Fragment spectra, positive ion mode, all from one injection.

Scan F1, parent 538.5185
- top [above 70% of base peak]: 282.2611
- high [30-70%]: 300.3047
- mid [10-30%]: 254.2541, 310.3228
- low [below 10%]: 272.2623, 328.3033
Best ion formula, uncertain: C34H68NO3+. Much of the strong signal is not assigned to this ion. Observed at 1336 s.

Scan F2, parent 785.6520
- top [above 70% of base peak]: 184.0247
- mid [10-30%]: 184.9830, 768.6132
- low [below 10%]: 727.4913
Composition C45H90N2O6P+; not identified further. Observed at 1318 s.

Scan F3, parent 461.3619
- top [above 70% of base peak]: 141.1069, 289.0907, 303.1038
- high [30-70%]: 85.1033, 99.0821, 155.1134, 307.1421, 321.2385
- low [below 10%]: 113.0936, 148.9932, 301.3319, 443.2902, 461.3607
Best ion formula, uncertain: C29H49O4+. This scan alone may not settle the call. Much of the strong signal is not assigned to this ion. Observed at 1342 s.

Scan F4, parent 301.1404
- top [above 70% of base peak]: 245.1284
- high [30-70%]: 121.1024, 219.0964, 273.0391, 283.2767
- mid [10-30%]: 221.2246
Composition C16H22NaO4+; not identified further. Another ion of the same compound would help confirm this. Observed at 1348 s.

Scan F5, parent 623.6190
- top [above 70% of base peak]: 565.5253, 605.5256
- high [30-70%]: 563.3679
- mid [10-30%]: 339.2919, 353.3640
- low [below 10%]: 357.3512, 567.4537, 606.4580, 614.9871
Reads as inorganic or metal-containing ion. This scan alone may not settle the call. (p = 0.78). Observed at 1372 s.

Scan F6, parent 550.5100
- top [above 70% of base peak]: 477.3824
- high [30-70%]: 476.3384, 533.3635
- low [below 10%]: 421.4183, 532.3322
Best ion formula, uncertain: C35H66NO3+. The selected precursor is its M+2 isotope peak. Observed at 1403 s.

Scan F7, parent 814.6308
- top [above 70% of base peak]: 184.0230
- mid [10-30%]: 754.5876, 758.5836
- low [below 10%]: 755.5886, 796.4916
Composition C46H89NO8P+; not identified further. This scan alone may not settle the call. Observed at 1322 s.

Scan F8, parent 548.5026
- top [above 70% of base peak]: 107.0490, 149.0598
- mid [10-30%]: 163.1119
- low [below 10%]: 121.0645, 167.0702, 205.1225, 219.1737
[M+NH4]+ of C35H62O3; probably Irganox 1076, CCCCCCCCCCCCCCCCCCOC(=O)CCc1cc(C(C)(C)C)c(O)c(C(C)(C)C)c1 or a near isomer. Class: Fatty Acyls. (p = 0.82). Observed at 1398 s.
Peak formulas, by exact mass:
- 107.0490 C7H7O+
- 149.0598 C9H9O2+
- 163.1119 C11H15O+
- 167.0702 C9H11O3+
- 205.1225 C13H17O2+
Possible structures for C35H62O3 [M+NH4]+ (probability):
- Irganox 1076, CCCCCCCCCCCCCCCCCCOC(=O)CCc1cc(C(C)(C)C)c(O)c(C(C)(C)C)c1: 0.82
- something else: 0.18

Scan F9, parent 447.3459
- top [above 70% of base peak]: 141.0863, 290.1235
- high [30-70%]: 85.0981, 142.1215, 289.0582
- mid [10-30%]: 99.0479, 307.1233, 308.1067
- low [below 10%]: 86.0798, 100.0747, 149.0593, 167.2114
Best ion formula, uncertain: C28H47O4+. Much of the strong signal is not assigned to this ion. Observed at 1404 s.

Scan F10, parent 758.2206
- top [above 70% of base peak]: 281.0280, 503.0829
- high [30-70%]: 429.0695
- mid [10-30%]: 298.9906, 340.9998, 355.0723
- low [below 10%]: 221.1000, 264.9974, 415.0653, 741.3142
Reads as siloxane background ion. This scan alone may not settle the call. (p = 0.93). Observed at 1366 s.

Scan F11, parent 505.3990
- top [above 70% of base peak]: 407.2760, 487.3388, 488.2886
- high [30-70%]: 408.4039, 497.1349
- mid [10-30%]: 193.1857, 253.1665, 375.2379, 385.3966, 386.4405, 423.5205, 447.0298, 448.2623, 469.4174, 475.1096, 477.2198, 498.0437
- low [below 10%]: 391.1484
Best ion formula, uncertain: C30H53N2O4+. This scan alone may not settle the call. Observed at 1382 s.

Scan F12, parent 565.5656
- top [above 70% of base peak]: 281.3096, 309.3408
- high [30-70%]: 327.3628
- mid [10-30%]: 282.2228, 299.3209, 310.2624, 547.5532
Composition C36H73N2O2+; not identified further. This scan alone may not settle the call. Observed at 1367 s.

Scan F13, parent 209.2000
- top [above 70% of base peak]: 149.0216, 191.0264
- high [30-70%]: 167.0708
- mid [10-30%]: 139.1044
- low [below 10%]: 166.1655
Best ion formula, uncertain: C13H25N2+. This scan alone may not settle the call. Much of the strong signal is not assigned to this ion. Observed at 1349 s.

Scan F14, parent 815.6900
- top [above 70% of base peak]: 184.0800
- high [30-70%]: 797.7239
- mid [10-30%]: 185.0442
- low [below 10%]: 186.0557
Best ion formula, uncertain: C47H94N2O6P+. The selected precursor is its M+2 isotope peak. Observed at 1387 s.

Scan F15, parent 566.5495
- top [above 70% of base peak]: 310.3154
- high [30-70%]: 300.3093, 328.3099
Best ion formula, uncertain: C36H72NO3+. Much of the strong signal is not assigned to this ion. Observed at 1403 s.

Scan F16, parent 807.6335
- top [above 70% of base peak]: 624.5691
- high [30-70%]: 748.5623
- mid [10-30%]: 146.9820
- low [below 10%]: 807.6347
A weak lead: SM 40:2;O2, C45H89N2O6P, [M+Na]+. (p = 0.51). Observed at 1331 s.
Peak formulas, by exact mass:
- 146.9820 C2H5NaO4P+
- 624.5691 C40H75NNaO2+
- 748.5623 C42H80NNaO6P+ (C3H9N lost)
- 807.6347 C45H89N2NaO6P+ precursor

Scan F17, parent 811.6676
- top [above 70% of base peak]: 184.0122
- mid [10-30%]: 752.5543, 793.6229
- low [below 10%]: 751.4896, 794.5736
Best ion formula, uncertain: C47H92N2O6P+. This scan alone may not settle the call. Observed at 1346 s.

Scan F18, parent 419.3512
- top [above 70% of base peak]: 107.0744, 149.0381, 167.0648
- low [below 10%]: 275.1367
Best ion formula, uncertain: C27H47O3+. This scan alone may not settle the call. Much of the strong signal is not assigned to this ion. Observed at 1401 s.

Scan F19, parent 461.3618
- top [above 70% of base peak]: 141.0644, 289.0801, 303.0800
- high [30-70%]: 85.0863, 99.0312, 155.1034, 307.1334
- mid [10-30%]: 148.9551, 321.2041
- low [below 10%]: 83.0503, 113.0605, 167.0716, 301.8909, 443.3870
Composition C29H49O4+; not identified further. This scan alone may not settle the call. Much of the strong signal is not assigned to this ion. Observed at 1383 s.

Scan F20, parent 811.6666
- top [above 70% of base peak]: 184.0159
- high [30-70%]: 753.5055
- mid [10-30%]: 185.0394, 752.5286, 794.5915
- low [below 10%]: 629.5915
Ion C47H92N2O6P+, likely [M+H]+ of C47H91N2O6P; structure open. This scan alone may not settle the call. (p = 0.93). Observed at 1326 s.
Peak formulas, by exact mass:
- 184.0159 C7H7NO3P+

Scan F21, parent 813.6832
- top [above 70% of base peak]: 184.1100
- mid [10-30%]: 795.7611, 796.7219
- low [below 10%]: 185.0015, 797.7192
Ion C47H94N2O6P+, likely [M+H]+ of C47H93N2O6P; structure open. (p = 0.74). Observed at 1384 s.
Peak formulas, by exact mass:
- 184.1100 C6H19NO3P+

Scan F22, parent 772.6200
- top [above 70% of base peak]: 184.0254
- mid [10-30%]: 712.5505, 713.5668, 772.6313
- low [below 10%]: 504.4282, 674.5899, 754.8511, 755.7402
Best ion formula, uncertain: C44H87NO7P+. This scan alone may not settle the call. Observed at 1364 s.

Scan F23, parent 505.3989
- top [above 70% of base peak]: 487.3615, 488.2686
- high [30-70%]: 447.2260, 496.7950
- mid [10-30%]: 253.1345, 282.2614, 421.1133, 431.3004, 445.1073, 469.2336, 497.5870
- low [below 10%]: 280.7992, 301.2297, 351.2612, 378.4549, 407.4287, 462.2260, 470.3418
Best ion formula, uncertain: C30H53N2O4+. This scan alone may not settle the call. Observed at 1362 s.

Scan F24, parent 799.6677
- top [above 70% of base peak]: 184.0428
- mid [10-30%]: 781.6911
Composition C46H92N2O6P+; not identified further. This scan alone may not settle the call. Observed at 1356 s.

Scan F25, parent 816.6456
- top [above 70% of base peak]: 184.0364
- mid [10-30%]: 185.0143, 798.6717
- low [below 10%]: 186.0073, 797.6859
Best ion formula, uncertain: C46H91NO8P+. This scan alone may not settle the call. (p = 0.72). Observed at 1385 s.
Peak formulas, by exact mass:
- 184.0364 C4H11NO5P+

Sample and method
Organism: Homo sapiens
Acquired on: LTQ Velos ETD
Material: cerebrospinal fluid
Method: lipidomics LC-MS/MS positive mode
Clinical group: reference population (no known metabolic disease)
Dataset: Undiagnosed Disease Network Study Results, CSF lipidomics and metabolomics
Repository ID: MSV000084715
